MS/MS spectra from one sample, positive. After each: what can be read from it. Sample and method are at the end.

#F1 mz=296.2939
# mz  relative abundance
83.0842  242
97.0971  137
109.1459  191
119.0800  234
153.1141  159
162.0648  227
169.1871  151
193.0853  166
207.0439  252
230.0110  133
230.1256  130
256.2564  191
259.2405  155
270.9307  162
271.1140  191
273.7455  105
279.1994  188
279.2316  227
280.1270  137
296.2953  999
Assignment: Tentative composition C19H38NO+. This scan alone may not settle the call. Much of the strong signal is not assigned to this ion. Elutes at 6.0 min.

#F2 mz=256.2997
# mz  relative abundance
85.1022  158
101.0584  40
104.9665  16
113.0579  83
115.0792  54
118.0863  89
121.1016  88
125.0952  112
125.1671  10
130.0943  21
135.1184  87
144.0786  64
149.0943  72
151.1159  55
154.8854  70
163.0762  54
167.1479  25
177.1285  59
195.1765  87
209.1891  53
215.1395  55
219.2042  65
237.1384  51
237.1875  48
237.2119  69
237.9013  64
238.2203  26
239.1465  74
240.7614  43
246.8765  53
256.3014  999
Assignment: No confident match or formula. Elutes at 6.0 min.

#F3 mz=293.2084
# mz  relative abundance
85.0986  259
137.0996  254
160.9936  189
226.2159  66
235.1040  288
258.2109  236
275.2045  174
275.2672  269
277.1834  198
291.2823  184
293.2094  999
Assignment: Tentative composition C16H30NaO3+. This ion alone may not settle the call. Much of the strong signal is not assigned to this ion. Elutes at 6.0 min.

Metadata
Species: Homo sapiens
MS platform: maXis
Sample metadata: material: skin swab; extract: ethanol-water (1:1); method: C18 reverse phase, ESI positive, maXis; clinical group: healthy
Title: Metabolites of psoriasis vs healthy skin Pilot study
